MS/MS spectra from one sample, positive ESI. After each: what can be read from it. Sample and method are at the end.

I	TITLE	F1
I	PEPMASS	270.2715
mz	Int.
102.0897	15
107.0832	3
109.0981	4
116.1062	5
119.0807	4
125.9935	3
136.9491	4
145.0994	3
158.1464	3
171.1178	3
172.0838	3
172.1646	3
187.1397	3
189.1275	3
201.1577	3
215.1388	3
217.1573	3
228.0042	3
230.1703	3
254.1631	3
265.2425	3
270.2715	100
Formula: undetermined. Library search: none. RT = 507 s

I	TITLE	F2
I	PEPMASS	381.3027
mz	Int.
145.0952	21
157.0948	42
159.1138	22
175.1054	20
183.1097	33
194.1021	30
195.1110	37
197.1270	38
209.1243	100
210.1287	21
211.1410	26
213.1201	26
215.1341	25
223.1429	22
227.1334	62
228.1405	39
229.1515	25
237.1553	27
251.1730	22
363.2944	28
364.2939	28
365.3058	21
Precursor loses H2O to 363.2944. Formula: undetermined. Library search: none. RT = 513 s

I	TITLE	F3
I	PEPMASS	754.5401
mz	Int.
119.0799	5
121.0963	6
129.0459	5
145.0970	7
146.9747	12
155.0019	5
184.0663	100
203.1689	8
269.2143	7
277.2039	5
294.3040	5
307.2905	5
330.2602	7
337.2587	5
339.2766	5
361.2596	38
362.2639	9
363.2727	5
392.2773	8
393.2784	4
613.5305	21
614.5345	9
Best ion formula, uncertain: C42H77NO8P+. This scan alone may not settle the call. RT = 625 s

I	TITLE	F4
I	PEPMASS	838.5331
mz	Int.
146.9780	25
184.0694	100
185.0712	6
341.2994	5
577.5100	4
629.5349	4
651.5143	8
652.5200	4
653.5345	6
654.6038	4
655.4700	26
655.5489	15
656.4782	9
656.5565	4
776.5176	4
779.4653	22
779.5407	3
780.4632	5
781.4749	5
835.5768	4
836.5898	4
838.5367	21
Best ion formula, uncertain: C49H77NO8P+. This spectrum alone may not be enough to confirm it. RT = 627 s

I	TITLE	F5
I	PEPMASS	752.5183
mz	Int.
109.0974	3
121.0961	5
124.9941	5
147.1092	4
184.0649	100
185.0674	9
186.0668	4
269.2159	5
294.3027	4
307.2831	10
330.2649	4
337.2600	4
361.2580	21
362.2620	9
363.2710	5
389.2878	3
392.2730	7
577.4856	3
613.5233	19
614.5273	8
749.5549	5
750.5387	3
Best ion formula, uncertain: C42H75NO8P+. This scan alone may not settle the call. (p = 0.74). RT = 640 s.
Peaks: 613.5233 = C40H69O4+

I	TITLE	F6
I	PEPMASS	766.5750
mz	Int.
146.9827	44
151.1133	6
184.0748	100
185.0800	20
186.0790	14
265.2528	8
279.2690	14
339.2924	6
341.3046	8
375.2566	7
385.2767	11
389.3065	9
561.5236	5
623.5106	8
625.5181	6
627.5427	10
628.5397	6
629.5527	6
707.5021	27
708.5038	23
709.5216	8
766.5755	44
Best ion formula, uncertain: C44H81NO7P+. (p = 0.84). RT = 643 s.
Peaks: 146.9827 = C4H4O4P+; 265.2528 = C18H33O+; 279.2690 = C19H35O+; 341.3046 = C21H41O3+; 389.3065 = C25H41O3+; 561.5236 = C37H69O3+; 628.5397 = C37H75NO4P+; 629.5527 = C41H73O4+; 707.5021 = C41H72O7P+ loss of C3H9N; 709.5216 = C41H74O7P+ loss of C3H7N; 766.5755 = C44H81NO7P+ precursor

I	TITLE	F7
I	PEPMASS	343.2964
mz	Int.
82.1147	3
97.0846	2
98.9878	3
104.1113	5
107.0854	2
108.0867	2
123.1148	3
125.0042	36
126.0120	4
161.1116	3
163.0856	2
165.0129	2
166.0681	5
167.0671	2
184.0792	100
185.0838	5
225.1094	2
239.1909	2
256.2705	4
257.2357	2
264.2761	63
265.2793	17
Best ion formula, uncertain: C22H40NaO+. Another ion of the same compound would help confirm this. Some main peaks are unassigned, so the spectrum may be mixed. RT = 646 s

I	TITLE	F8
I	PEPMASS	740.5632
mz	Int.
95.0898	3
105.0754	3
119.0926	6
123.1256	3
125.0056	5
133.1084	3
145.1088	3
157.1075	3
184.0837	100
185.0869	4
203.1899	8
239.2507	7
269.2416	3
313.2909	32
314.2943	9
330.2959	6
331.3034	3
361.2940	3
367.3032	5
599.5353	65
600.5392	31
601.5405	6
Best ion formula, uncertain: C42H79NO7P+. This scan alone may not settle the call. (p = 0.62). RT = 723 s.
Peaks: 313.2909 = C23H37+; 599.5353 = C40H71O3+

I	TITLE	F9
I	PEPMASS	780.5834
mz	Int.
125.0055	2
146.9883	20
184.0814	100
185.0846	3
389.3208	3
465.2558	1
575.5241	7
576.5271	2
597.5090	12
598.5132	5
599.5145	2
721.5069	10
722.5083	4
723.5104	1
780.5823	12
Best ion formula, uncertain: C45H83NO7P+. This scan alone may not settle the call. RT = 739 s

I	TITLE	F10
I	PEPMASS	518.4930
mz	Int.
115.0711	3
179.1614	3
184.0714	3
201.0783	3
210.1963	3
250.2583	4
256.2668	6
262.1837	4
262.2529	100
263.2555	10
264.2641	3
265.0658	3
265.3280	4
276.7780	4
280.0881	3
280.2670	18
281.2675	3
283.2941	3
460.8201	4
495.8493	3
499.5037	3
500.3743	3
Tentatively the lipid Cer 34:2;O2 (C34H65NO3, [M+H-H2O]+). This scan alone may not settle the call. (p = 0.57). RT = 745 s.
Peaks: 262.2529 = C18H32N+

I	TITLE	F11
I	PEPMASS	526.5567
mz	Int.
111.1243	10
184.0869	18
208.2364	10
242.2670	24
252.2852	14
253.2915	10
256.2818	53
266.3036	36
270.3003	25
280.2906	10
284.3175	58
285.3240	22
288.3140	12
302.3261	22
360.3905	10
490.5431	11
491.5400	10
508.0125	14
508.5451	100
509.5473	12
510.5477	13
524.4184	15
Precursor loses H2O to 508.5451. Formula: undetermined. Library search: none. RT = 766 s

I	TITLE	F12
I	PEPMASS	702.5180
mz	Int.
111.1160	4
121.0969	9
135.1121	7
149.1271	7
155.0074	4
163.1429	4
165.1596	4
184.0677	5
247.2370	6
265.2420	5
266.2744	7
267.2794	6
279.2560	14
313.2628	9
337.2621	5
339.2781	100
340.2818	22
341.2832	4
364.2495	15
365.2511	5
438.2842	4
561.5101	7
Low-mass fragments fit 149.1271 C6H17N2O2+, 135.1121 C5H15N2O2+. Formula: undetermined. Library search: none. RT = 973 s

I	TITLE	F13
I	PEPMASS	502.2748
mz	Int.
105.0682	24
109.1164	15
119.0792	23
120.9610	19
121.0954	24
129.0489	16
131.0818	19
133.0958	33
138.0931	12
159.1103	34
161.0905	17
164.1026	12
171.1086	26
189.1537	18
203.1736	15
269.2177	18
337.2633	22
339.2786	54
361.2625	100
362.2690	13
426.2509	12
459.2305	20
Low-mass fragments fit 161.0905 C6H13N2O3+, 133.0958 C5H13N2O2+. Formula: undetermined. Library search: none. RT = 973 s

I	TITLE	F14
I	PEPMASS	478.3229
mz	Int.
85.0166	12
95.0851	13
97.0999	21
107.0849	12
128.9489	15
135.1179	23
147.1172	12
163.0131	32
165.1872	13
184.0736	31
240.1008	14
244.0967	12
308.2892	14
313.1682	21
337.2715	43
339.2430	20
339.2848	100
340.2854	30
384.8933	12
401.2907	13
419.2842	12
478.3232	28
Low-mass fragments fit 147.1172 C11H15+, 135.1179 C10H15+, 97.0999 C7H13+. Formula: undetermined. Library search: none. RT = 981 s

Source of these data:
Source: Homo sapiens
Instrument: maXis
Study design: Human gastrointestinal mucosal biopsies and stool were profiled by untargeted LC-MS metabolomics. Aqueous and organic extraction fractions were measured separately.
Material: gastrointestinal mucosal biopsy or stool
Method: organic extract, maXis
Dataset: Human dataset
Tags: Human, Gastrointestinal tract
